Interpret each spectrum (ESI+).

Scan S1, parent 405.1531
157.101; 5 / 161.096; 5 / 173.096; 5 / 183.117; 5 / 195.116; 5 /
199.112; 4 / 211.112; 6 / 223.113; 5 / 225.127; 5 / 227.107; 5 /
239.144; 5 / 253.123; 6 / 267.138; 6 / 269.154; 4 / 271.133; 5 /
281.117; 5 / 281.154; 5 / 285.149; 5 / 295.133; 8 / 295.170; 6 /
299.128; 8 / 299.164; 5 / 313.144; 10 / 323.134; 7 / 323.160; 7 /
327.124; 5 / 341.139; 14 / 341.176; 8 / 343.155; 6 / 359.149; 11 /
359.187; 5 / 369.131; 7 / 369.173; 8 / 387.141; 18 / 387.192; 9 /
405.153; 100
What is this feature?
Likely calcium adduct ion: CaC15H29N2O8+. RT = 5.3 min

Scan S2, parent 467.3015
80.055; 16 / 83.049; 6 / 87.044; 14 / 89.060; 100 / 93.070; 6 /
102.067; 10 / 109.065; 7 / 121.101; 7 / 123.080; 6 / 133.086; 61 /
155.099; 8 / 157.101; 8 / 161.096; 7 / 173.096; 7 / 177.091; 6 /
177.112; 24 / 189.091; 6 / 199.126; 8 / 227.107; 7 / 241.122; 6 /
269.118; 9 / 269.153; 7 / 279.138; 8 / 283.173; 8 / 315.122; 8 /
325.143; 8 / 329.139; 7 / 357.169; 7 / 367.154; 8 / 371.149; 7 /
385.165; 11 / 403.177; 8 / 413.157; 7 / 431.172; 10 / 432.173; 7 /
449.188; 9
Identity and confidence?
Fragments with one fitting formula: 157.101 C12H13+, 133.086 C6H13O3+, 121.101 C9H13+, 89.060 C4H9O2+, 87.044 C4H7O2+. Commonly read as 133.086 (polyethylene glycol unit), 89.060 (polyethylene glycol unit), though other structures fit. No confident formula. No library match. RT = 5.5 min

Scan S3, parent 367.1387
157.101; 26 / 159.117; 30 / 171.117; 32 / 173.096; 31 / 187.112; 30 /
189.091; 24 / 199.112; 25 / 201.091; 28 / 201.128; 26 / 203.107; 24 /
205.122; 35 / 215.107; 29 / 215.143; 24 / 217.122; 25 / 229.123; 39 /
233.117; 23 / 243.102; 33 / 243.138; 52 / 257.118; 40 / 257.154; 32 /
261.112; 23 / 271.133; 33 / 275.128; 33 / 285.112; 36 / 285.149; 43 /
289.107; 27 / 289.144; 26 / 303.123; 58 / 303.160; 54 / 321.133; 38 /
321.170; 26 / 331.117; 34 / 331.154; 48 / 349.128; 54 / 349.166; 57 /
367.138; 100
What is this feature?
Neutral losses: H2O to 349.128, 2 H2O to 331.117, CH2O2 to 321.133, CH2O2 + H2O to 303.123. Fragments: 349.128 C18H21O7+, 303.123 C17H19O5+. C18H23O8+; most likely C18H22O8 as [M+H]+. No structure assigned. RT = 5.3 min

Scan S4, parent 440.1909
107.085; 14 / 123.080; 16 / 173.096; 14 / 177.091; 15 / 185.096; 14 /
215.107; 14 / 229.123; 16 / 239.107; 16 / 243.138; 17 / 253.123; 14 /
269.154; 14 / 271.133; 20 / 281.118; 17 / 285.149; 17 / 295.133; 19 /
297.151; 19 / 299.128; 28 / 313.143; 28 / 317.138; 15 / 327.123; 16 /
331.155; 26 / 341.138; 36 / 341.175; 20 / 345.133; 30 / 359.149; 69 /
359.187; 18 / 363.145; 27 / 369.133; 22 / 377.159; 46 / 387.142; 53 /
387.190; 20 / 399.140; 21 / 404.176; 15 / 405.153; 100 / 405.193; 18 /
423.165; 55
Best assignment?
Neutral losses: NH3 to 423.165, H2O + NH3 to 405.153. Fragments: 423.165 C21H27O9+, 377.159 C20H25O7+, 359.149 C20H23O6+. Ion formula C21H30NO9+; adduct and structure open. RT = 5.4 min

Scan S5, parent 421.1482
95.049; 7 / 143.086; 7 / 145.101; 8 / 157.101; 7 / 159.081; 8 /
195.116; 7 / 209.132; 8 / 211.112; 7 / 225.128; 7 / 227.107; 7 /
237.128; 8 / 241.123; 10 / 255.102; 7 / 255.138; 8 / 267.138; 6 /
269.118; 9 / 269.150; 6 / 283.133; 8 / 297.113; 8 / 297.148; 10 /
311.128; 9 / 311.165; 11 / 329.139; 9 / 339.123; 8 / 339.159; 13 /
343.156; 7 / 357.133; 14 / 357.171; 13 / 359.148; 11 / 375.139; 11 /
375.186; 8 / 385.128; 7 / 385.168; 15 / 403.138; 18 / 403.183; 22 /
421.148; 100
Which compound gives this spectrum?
Neutral losses: H2O to 403.138, 2 H2O to 385.128, CH2O2 + H2O to 357.133. Ion formula probably C21H25O9+. This scan alone may not settle the call. RT = 5.2 min

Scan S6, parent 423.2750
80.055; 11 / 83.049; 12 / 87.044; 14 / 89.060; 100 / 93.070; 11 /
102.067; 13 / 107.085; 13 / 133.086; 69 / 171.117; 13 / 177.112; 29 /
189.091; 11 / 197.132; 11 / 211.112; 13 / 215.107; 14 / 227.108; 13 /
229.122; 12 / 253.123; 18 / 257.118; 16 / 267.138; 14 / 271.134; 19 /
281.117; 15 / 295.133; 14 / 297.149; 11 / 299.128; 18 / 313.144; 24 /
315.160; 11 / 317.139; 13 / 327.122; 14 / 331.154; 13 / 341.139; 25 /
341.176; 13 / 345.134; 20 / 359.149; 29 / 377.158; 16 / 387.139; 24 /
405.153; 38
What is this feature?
Fragments with one fitting formula: 171.117 C13H15+, 133.086 C6H13O3+, 107.085 C8H11+, 89.060 C4H9O2+, 87.044 C4H7O2+. Commonly read as 133.086 (polyethylene glycol unit), 89.060 (polyethylene glycol unit), though other structures fit. No confident formula. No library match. RT = 5.3 min

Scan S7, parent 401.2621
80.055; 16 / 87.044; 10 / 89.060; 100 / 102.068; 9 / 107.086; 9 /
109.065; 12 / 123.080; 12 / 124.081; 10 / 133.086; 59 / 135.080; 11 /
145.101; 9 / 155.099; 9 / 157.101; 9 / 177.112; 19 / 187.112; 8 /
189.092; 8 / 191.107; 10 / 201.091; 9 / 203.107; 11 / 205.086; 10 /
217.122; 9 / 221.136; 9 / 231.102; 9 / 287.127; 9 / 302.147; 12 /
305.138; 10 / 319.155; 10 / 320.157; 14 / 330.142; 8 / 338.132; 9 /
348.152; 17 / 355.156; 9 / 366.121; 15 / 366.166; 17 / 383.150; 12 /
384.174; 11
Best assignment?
Fragments with one fitting formula: 135.080 C9H11O+, 133.086 C6H13O3+, 123.080 C8H11O+, 109.065 C7H9O+, 89.060 C4H9O2+. Commonly read as 133.086 (polyethylene glycol unit), 89.060 (polyethylene glycol unit), though other structures fit. No confident formula. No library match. RT = 5.2 min

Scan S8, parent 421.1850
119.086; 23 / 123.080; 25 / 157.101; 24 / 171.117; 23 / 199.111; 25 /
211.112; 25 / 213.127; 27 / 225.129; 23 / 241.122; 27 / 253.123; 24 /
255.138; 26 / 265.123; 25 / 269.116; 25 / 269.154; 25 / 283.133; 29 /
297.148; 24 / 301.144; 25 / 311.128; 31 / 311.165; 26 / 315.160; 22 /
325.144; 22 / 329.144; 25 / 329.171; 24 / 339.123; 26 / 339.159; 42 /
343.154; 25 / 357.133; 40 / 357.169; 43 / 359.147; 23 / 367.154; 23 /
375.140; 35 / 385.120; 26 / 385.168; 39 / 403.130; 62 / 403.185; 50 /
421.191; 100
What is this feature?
Neutral losses: 3 H2O to 367.154, CH2O2 + H2O to 357.169, C6H12O6 to 241.122. Fragments: 357.169 C21H25O5+, 357.133 C20H21O6+, 339.159 C21H23O4+, 311.128 C19H19O4+. C22H29O8+; most likely C22H28O8 as [M+H]+. No structure assigned. RT = 5.3 min

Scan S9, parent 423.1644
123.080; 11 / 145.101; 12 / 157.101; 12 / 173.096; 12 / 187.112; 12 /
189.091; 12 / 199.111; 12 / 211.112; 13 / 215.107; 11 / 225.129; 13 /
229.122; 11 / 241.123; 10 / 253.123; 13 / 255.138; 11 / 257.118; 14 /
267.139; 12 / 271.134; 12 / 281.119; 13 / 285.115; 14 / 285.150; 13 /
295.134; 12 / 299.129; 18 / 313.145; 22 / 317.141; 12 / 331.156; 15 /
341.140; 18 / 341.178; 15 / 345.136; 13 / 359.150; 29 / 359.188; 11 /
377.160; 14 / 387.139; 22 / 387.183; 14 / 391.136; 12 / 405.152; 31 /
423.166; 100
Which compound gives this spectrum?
Peaks explained: 377.160 C20H25O7+, 285.150 C18H21O3+, 257.118 C16H17O3+, 211.112 C15H15O+. C21H27O9+; most likely C21H26O9 as [M+H]+. No structure assigned. RT = 5.4 min

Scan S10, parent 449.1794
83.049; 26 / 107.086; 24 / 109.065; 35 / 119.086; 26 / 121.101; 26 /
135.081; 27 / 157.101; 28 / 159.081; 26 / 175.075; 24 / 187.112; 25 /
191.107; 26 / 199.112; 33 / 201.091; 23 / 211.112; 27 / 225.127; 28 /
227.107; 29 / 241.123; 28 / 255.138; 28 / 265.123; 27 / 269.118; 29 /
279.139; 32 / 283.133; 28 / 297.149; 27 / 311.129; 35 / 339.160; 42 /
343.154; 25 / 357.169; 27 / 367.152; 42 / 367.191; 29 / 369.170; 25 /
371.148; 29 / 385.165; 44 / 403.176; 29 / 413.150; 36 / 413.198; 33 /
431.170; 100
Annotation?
Ion formula probably C23H29O9+. This scan alone may not settle the call. RT = 5.7 min

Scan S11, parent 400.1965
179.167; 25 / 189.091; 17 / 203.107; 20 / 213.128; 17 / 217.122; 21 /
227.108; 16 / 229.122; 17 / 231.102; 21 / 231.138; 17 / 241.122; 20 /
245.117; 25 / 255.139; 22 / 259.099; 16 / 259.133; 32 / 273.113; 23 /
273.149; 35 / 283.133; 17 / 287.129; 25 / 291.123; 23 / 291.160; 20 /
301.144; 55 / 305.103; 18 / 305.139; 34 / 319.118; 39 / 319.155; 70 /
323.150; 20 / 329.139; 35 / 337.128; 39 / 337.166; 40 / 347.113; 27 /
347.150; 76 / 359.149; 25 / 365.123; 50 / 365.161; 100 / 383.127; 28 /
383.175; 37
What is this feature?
Fragment formulas: 347.150 C19H23O6+, 319.155 C18H23O5+, 301.144 C18H21O4+. Ion formula C19H30NO8+; adduct and structure open. RT = 5.3 min

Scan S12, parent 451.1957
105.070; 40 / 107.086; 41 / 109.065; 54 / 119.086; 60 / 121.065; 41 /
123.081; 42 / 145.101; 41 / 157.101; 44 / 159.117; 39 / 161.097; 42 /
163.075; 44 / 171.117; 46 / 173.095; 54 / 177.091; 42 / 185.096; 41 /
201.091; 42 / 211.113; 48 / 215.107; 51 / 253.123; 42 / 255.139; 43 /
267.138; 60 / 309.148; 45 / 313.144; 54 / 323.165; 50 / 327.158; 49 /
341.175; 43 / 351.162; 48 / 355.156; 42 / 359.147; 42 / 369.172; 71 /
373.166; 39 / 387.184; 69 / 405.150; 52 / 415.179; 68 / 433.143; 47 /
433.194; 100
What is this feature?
Ion formula C23H31O9+; adduct and structure open. This scan alone may not settle the call. RT = 5.8 min

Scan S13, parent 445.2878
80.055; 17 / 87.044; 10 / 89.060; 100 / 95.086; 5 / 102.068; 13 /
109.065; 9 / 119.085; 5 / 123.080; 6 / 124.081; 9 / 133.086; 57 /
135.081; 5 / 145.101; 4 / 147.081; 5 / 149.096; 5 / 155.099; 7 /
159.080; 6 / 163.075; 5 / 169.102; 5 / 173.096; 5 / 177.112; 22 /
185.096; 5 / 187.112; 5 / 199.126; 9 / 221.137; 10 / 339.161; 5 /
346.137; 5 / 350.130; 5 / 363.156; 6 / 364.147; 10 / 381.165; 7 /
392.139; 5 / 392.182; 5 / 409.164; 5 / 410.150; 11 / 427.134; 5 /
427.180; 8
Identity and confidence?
Fragments with one fitting formula: 133.086 C6H13O3+, 123.080 C8H11O+, 109.065 C7H9O+, 89.060 C4H9O2+, 87.044 C4H7O2+. Commonly read as 133.086 (polyethylene glycol unit), 89.060 (polyethylene glycol unit), though other structures fit. No confident formula. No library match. RT = 5.4 min

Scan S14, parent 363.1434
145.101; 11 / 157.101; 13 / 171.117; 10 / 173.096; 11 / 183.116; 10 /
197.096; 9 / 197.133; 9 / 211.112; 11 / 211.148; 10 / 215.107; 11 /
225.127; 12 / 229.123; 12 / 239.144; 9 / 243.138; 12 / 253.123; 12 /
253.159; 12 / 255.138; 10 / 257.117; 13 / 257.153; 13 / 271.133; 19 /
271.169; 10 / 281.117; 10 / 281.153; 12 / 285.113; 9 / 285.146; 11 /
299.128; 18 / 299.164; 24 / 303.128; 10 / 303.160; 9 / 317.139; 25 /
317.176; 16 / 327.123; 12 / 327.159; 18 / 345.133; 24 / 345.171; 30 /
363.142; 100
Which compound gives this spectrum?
Neutral losses: H2O to 345.133, 2 H2O to 327.123, CH2O2 to 317.139, CH2O2 + H2O to 299.128. Assigned ions: 345.133 C19H21O6+, 317.139 C18H21O5+, 299.128 C18H19O4+, 271.133 C17H19O3+. C19H23O7+; most likely C19H22O7 as [M+H]+. No structure assigned. RT = 5.7 min

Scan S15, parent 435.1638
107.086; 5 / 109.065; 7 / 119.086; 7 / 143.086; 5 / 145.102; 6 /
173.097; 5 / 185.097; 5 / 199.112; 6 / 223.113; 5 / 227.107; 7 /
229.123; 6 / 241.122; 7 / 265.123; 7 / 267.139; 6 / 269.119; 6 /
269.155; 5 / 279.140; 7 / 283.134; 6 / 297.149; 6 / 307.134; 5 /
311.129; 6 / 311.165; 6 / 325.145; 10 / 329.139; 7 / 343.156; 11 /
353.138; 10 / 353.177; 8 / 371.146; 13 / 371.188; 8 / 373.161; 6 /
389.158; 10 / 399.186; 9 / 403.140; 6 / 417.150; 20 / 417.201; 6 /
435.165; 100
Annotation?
Neutral losses: CH2O2 to 389.158. Peaks explained: 353.138 C21H21O5+, 329.139 C19H21O5+, 265.123 C18H17O2+. Ion formula probably C22H27O9+. RT = 5.4 min

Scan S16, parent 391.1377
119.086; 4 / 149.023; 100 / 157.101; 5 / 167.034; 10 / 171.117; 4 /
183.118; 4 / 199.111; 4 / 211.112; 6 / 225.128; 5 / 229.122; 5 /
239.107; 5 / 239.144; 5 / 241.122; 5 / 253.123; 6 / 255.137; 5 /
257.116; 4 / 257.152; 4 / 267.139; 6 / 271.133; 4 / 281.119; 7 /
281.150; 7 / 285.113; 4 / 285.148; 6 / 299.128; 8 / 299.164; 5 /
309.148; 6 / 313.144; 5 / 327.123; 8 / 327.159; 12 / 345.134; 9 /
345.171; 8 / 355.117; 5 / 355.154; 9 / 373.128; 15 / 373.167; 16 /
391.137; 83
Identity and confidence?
Neutral losses: H2O to 373.128. Ranked ion formulas (unconfirmed): C20H23O8+ (76% of fragment height). Top candidate: [M+H]+ of C20H22O8. Under C20H23O8+: fragment formulas: 373.128 C20H21O7+, 149.023 C8H5O3+. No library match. RT = 5.3 min

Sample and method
Source given for the study: environmental samples
Instrument: Q Exactive
Extract: solid phase extraction (PPL), methanol
Method: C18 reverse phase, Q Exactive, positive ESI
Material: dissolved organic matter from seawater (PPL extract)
Study: Lab ETNP 2017 and 2018
Accession: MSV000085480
